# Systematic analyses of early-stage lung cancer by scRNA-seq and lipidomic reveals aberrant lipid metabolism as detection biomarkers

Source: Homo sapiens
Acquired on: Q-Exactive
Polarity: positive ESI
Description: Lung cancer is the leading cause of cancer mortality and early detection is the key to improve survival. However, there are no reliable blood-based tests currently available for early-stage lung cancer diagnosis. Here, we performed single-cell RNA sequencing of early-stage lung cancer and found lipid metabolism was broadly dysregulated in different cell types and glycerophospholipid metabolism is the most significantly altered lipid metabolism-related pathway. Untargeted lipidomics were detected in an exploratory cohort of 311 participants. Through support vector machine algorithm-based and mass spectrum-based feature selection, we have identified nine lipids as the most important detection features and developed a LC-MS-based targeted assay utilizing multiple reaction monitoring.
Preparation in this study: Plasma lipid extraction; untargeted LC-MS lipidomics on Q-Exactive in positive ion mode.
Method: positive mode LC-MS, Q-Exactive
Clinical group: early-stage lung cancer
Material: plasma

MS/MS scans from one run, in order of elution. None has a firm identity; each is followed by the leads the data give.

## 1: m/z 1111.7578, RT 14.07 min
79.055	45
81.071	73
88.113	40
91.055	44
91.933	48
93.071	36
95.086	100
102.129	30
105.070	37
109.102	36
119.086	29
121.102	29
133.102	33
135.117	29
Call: Small ions: 135.117 C10H15+, 133.102 C10H13+, 121.102 C9H13+, 119.086 C9H11+, 109.102 C8H13+, 105.070 C8H9+, 102.129 C6H16N+, 95.086 C7H11+, 93.071 C7H9+, 91.055 C7H7+, 88.113 C5H14N+, 81.071 C6H9+, 79.055 C6H7+.

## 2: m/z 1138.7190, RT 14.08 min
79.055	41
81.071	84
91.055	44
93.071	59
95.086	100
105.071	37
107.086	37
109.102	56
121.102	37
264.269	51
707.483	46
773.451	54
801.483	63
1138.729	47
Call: Small ions: 121.102 C9H13+, 109.102 C8H13+, 107.086 C8H11+, 105.071 C8H9+, 95.086 C7H11+, 93.071 C7H9+, 91.055 C7H7+, 81.071 C6H9+, 79.055 C6H7+.

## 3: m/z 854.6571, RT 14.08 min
60.082	3
86.097	18	C5H12N+
125.000	11	C2H6O4P+
184.074	100
185.078	8
Call: Tentative composition C49H93NO8P+.

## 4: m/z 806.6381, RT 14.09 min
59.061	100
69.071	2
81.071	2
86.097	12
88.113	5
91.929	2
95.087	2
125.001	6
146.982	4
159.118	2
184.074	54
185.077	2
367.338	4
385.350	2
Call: Small ions: 86.097 C5H12N+, 59.061 C2H7N2+.

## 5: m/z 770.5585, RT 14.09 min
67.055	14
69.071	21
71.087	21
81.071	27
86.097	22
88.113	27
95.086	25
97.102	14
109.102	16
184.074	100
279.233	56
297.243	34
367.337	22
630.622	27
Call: Small ions: 109.102 C8H13+, 97.102 C7H13+, 95.086 C7H11+, 88.113 C5H14N+, 86.097 C5H12N+, 81.071 C6H9+, 71.087 C5H11+, 69.071 C5H9+, 67.055 C5H7+.

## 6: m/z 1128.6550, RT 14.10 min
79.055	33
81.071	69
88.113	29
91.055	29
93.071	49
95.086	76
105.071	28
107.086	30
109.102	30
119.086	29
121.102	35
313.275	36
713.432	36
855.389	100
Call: Small ions: 121.102 C9H13+, 119.086 C9H11+, 109.102 C8H13+, 107.086 C8H11+, 105.071 C8H9+, 95.086 C7H11+, 93.071 C7H9+, 91.055 C7H7+, 88.113 C5H14N+, 81.071 C6H9+, 79.055 C6H7+.

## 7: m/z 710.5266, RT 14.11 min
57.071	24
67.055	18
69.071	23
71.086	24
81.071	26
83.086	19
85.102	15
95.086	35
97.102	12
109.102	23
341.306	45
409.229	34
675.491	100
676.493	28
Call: Mass differences fit H2O + NH3 to 675.491. Small ions: 109.102 C8H13+, 97.102 C7H13+, 95.086 C7H11+, 85.102 C6H13+, 83.086 C6H11+, 81.071 C6H9+, 71.086 C5H11+, 69.071 C5H9+, 67.055 C5H7+, 57.071 C4H9+.

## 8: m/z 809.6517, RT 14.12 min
59.061	31	C2H7N2+
60.082	4
71.074	4
86.097	44	C5H12N+
125.001	7
146.982	27
184.074	100
262.254	16
264.268	5	C16H35NNa+
626.587	31
627.593	10
750.583	15	C42H82NNaO6P+ (C3H9N lost)
751.586	5
809.655	33	C45H91N2NaO6P+ (precursor)
Call: Tentative composition C45H91N2NaO6P+. Confidence 0.58.

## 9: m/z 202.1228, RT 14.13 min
145.089	1
173.084	1
174.092	40	C11H12NO+ (C2H4 lost)
175.095	4
202.123	100	C13H16NO+ (precursor)
Call: Tentatively 6-ethoxy-2,4-dimethylquinoline, CCOc1ccc2nc(C)cc(C)c2c1 (C13H15NO, [M+H]+). Confidence 0.67.
Structure candidates for C13H15NO [M+H]+, most likely first: 6-ethoxy-2,4-dimethylquinoline, CCOc1ccc2nc(C)cc(C)c2c1 0.67; not listed 0.33

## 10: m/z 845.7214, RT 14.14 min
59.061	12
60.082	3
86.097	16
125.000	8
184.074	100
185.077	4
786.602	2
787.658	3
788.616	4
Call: Small ions: 86.097 C5H12N+, 59.061 C2H7N2+.

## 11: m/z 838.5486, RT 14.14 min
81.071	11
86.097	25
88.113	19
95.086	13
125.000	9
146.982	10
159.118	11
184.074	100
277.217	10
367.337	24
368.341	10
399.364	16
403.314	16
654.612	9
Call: Small ions: 159.118 C12H15+, 95.086 C7H11+, 88.113 C5H14N+, 86.097 C5H12N+, 81.071 C6H9+.

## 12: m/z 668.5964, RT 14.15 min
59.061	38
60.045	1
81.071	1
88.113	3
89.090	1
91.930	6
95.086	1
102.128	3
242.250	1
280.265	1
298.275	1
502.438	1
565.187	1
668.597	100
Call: Ion formula C42H79NNaO3+; adduct and structure open. This ion alone may not settle the call.

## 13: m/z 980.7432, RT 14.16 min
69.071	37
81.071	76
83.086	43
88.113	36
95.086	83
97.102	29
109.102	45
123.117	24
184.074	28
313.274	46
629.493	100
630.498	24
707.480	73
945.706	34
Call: Small ions: 123.117 C9H15+, 109.102 C8H13+, 97.102 C7H13+, 95.086 C7H11+, 88.113 C5H14N+, 83.086 C6H11+, 81.071 C6H9+, 69.071 C5H9+.

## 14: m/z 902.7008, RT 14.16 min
86.097	22	C5H12N+
104.108	2
125.000	11	C2H6O4P+
146.982	2
184.074	100
185.078	3
652.603	7
835.669	8	C50H92O7P+ (C4H5N lost)
902.702	11	C54H97NO7P+ (precursor)
Call: C54H97NO7P+; most likely C54H96NO7P as [M+H]+. No structure assigned. Confidence 0.86.

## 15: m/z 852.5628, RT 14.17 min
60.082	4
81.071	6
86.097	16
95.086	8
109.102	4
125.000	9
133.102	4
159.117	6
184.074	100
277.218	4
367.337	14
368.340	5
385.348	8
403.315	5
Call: Small ions: 159.117 C12H15+, 95.086 C7H11+, 86.097 C5H12N+, 81.071 C6H9+.

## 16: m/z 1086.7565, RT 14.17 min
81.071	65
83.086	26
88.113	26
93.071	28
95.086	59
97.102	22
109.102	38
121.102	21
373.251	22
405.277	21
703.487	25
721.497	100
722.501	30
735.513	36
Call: Small ions: 121.102 C9H13+, 109.102 C8H13+, 97.102 C7H13+, 95.086 C7H11+, 93.071 C7H9+, 88.113 C5H14N+, 83.086 C6H11+, 81.071 C6H9+.

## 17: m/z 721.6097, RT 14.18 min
59.061	100	C2H7N2+
60.082	2
86.097	3
91.931	4
102.129	18	C6H16N+
184.074	18
Call: Tentative composition C43H81N2O6+. This ion alone may not settle the call. Confidence 0.50.

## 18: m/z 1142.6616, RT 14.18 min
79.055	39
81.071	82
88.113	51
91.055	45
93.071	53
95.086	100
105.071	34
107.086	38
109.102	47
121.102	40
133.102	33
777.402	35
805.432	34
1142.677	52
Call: Small ions: 133.102 C10H13+, 121.102 C9H13+, 109.102 C8H13+, 107.086 C8H11+, 105.071 C8H9+, 95.086 C7H11+, 93.071 C7H9+, 91.055 C7H7+, 88.113 C5H14N+, 81.071 C6H9+, 79.055 C6H7+.

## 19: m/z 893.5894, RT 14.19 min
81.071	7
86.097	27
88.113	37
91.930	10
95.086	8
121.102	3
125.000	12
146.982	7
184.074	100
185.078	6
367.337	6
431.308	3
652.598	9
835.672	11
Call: Small ions: 95.086 C7H11+, 88.113 C5H14N+, 86.097 C5H12N+, 81.071 C6H9+.

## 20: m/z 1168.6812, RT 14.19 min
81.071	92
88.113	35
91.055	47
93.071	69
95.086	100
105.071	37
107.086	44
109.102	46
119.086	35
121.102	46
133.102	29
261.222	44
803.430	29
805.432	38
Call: Small ions: 133.102 C10H13+, 121.102 C9H13+, 119.086 C9H11+, 109.102 C8H13+, 107.086 C8H11+, 105.071 C8H9+, 95.086 C7H11+, 93.071 C7H9+, 91.055 C7H7+, 88.113 C5H14N+, 81.071 C6H9+.

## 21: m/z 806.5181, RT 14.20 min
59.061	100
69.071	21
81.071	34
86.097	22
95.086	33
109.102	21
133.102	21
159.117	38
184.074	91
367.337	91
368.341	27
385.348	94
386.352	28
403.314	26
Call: Small ions: 159.117 C12H15+, 133.102 C10H13+, 109.102 C8H13+, 95.086 C7H11+, 86.097 C5H12N+, 81.071 C6H9+, 69.071 C5H9+, 59.061 C2H7N2+.

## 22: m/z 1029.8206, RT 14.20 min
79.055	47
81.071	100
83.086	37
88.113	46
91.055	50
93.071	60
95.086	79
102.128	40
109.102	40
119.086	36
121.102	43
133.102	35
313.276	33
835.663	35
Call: Small ions: 133.102 C10H13+, 121.102 C9H13+, 119.086 C9H11+, 109.102 C8H13+, 102.128 C6H16N+, 95.086 C7H11+, 93.071 C7H9+, 91.055 C7H7+, 88.113 C5H14N+, 83.086 C6H11+, 81.071 C6H9+, 79.055 C6H7+.

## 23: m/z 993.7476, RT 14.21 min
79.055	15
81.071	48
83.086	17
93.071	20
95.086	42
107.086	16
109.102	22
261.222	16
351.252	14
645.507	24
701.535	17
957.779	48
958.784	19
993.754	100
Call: Mass differences fit HCl to 957.779. Small ions: 109.102 C8H13+, 107.086 C8H11+, 95.086 C7H11+, 93.071 C7H9+, 83.086 C6H11+, 81.071 C6H9+, 79.055 C6H7+.

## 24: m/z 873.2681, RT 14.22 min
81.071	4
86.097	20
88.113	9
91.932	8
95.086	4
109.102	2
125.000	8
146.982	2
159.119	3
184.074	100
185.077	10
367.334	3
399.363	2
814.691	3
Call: Small ions: 88.113 C5H14N+, 86.097 C5H12N+.

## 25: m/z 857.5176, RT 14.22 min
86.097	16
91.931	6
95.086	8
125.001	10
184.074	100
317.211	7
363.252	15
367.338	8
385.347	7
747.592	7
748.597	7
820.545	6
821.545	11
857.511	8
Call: Mass differences fit HCl to 821.545. Small ions: 95.086 C7H11+, 86.097 C5H12N+.

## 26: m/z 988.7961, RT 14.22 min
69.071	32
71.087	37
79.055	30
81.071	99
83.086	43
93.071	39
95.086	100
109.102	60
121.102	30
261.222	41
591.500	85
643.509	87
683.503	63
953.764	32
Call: Mass differences fit H2O + NH3 to 953.764. Small ions: 121.102 C9H13+, 109.102 C8H13+, 95.086 C7H11+, 93.071 C7H9+, 83.086 C6H11+, 81.071 C6H9+, 79.055 C6H7+, 71.087 C5H11+, 69.071 C5H9+.

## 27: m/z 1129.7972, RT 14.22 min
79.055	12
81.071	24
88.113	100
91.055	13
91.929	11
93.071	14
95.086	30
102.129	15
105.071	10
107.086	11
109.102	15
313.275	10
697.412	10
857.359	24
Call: Small ions: 109.102 C8H13+, 107.086 C8H11+, 105.071 C8H9+, 102.129 C6H16N+, 95.086 C7H11+, 93.071 C7H9+, 91.055 C7H7+, 88.113 C5H14N+, 81.071 C6H9+, 79.055 C6H7+.

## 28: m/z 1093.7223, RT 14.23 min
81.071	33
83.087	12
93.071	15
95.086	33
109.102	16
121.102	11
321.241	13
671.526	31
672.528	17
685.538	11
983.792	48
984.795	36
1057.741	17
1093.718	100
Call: Small ions: 121.102 C9H13+, 109.102 C8H13+, 95.086 C7H11+, 93.071 C7H9+, 83.087 C6H11+, 81.071 C6H9+.

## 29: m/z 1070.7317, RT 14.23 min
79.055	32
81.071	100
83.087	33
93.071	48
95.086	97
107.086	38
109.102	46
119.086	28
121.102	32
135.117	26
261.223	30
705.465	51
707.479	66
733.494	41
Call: Small ions: 135.117 C10H15+, 121.102 C9H13+, 119.086 C9H11+, 109.102 C8H13+, 107.086 C8H11+, 95.086 C7H11+, 93.071 C7H9+, 83.087 C6H11+, 81.071 C6H9+, 79.055 C6H7+.
